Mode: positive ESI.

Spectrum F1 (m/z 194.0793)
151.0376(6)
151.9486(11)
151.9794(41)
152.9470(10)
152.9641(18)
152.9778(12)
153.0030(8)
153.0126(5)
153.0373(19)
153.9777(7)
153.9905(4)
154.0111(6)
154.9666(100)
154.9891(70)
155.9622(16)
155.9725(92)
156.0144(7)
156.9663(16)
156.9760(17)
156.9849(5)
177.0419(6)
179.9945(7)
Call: Likely inorganic or metal-containing ion. This scan alone may not settle the call. (p = 0.74). Retention time: 4.1 min.

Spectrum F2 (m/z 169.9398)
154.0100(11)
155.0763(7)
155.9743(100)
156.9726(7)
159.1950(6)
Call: Likely inorganic or metal-containing ion. (p = 0.65). Retention time: 4.1 min.

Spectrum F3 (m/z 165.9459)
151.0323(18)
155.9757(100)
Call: Likely inorganic or metal-containing ion. This scan alone may not settle the call. (p = 0.77). Retention time: 4.1 min.

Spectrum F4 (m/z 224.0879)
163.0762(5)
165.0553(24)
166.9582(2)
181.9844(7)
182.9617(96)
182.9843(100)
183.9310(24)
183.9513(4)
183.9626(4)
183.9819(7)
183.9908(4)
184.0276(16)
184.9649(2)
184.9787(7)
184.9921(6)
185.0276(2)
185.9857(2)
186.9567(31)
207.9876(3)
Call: Likely inorganic or metal-containing ion. (p = 0.80). Retention time: 4.1 min.

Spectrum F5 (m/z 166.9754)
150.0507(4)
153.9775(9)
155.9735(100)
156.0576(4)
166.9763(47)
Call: Likely inorganic or metal-containing ion. (p = 0.65). Retention time: 4.1 min.

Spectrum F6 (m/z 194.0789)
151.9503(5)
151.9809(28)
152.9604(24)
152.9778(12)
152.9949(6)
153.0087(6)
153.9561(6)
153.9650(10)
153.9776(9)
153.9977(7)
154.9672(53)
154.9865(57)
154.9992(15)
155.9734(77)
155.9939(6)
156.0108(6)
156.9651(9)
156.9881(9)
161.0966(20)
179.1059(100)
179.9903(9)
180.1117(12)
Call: Likely inorganic or metal-containing ion. This scan alone may not settle the call. (p = 0.73). Retention time: 4.1 min.

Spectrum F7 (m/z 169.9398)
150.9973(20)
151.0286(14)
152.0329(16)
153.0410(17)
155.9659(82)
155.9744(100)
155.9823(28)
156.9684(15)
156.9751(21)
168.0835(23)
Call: Likely inorganic or metal-containing ion. (p = 0.80). Retention time: 4.1 min.

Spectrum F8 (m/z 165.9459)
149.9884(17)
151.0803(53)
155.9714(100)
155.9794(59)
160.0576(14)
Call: Likely inorganic or metal-containing ion. (p = 0.80). Retention time: 4.2 min.

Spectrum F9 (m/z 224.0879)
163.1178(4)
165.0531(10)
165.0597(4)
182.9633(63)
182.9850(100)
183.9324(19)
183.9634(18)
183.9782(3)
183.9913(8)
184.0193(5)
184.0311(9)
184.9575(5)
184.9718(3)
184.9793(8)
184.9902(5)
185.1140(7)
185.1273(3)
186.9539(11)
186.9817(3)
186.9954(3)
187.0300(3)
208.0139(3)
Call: Likely inorganic or metal-containing ion. (p = 0.80). Retention time: 4.2 min.

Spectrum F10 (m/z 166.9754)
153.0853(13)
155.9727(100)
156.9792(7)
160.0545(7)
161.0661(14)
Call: Likely inorganic or metal-containing ion. This scan alone may not settle the call. (p = 0.77). Retention time: 4.2 min.

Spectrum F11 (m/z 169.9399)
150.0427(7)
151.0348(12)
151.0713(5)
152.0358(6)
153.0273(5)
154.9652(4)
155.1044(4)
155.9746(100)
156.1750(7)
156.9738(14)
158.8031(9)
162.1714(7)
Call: Likely inorganic or metal-containing ion. This scan alone may not settle the call. (p = 0.76). Retention time: 4.2 min.

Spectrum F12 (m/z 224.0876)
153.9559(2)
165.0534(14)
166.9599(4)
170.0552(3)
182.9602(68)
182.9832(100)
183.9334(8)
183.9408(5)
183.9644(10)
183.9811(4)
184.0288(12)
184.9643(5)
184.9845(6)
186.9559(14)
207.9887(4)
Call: Likely inorganic or metal-containing ion. (p = 0.80). Retention time: 4.2 min.

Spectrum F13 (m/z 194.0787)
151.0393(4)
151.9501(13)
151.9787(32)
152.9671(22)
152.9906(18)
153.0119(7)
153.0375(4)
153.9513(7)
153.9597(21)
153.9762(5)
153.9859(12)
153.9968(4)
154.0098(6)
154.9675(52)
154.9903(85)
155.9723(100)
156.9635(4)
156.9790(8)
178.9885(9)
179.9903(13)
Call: Likely inorganic or metal-containing ion. This scan alone may not settle the call. (p = 0.69). Retention time: 4.2 min.

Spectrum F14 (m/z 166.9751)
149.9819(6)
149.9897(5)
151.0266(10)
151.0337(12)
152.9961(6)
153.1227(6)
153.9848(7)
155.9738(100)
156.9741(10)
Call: Likely inorganic or metal-containing ion. (p = 0.80). Retention time: 4.2 min.

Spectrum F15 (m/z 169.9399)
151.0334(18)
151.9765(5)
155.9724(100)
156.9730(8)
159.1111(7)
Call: Likely inorganic or metal-containing ion. (p = 0.65). Retention time: 4.2 min.

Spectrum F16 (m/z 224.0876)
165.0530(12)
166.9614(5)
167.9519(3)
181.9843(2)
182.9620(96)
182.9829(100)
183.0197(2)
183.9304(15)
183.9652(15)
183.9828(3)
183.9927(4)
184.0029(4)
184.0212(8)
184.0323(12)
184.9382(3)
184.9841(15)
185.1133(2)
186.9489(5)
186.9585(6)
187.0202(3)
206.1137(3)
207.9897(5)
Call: Likely inorganic or metal-containing ion. (p = 0.80). Retention time: 4.2 min.

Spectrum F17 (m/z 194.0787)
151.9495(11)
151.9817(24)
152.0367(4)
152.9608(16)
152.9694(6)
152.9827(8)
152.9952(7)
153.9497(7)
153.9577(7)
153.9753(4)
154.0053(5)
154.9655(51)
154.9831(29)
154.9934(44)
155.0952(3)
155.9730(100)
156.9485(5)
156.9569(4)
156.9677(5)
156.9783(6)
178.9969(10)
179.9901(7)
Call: Likely inorganic or metal-containing ion. This scan alone may not settle the call. (p = 0.73). Retention time: 4.2 min.

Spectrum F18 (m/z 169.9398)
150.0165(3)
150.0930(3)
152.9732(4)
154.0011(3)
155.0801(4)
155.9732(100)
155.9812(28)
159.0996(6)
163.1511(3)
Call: Likely inorganic or metal-containing ion. This scan alone may not settle the call. (p = 0.78). Retention time: 4.3 min.

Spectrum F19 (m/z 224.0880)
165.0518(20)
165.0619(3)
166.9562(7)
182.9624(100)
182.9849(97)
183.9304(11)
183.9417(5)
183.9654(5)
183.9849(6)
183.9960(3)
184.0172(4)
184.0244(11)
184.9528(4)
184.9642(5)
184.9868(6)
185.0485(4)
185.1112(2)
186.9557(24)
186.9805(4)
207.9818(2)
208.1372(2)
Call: Likely inorganic or metal-containing ion. (p = 0.80). Retention time: 4.3 min.

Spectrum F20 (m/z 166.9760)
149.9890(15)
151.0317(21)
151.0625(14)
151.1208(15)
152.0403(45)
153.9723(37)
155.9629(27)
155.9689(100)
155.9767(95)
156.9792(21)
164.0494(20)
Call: Likely inorganic or metal-containing ion. (p = 0.80). Retention time: 4.3 min.

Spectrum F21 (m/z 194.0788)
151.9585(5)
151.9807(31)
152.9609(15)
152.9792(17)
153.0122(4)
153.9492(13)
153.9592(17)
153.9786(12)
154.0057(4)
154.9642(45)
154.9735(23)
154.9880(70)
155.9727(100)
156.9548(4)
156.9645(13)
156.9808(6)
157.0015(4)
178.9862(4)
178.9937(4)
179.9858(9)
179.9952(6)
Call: Likely inorganic or metal-containing ion. This scan alone may not settle the call. (p = 0.71). Retention time: 4.3 min.

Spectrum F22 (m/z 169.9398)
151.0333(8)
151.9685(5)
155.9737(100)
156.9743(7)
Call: Likely inorganic or metal-containing ion. (p = 0.65). Retention time: 4.3 min.

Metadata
Source: Zostera marina
Method: UPLC-QTOF DDA MS/MS, 1 uL injection
Material: leaf
Extract: leaf surface, C18 solid-phase adsorption, methanol elution
Data set: Zostera 171106 CDWpeak 150-1200mz
Repository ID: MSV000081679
